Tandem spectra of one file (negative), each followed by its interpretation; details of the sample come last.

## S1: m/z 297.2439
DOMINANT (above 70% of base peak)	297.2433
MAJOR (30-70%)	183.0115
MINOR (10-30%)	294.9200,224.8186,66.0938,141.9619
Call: Tentative composition C18H33O3-. RT = 7.6 min CE 40.

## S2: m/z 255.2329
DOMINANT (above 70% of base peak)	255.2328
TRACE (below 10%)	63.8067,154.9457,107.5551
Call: Tentative composition C16H31O2-. This scan alone may not settle the call. RT = 7.6 min CE 40.

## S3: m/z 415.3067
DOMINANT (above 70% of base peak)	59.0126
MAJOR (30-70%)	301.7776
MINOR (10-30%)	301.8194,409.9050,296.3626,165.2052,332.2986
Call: Tentative composition C23H43O6-. This scan alone may not settle the call. Some main peaks are unassigned, so the spectrum may be mixed. RT = 7.5 min CE 40.

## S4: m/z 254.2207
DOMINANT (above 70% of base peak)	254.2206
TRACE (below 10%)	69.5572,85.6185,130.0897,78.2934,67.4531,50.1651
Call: Tentative composition C16H29O2-. The selected precursor is its M+1 isotope peak. RT = 7.5 min CE 40.

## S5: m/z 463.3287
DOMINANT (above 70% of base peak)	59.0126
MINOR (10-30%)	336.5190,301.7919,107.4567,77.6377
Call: Tentative composition C24H47O8-. This scan alone may not settle the call. RT = 7.5 min CE 40.

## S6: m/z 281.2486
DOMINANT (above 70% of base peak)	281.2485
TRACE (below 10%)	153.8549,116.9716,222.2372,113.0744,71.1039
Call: Tentative composition C18H33O2-. RT = 7.5 min CE 40.

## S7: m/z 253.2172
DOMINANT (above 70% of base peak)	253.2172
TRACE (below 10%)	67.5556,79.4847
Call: Tentative composition C16H29O2-. This scan alone may not settle the call. RT = 7.5 min CE 40.

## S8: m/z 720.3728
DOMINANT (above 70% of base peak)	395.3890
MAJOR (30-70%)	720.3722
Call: Ranked ion formulas (unconfirmed): C34H59NO13P- (69% of fragment height). The first would be C34H60NO13P as [M-H]-. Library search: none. RT = 7.5 min CE 40.

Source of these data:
MS platform: Thermo Q Exactive HF hybrid Orbitrap
Run type: blank
Dataset: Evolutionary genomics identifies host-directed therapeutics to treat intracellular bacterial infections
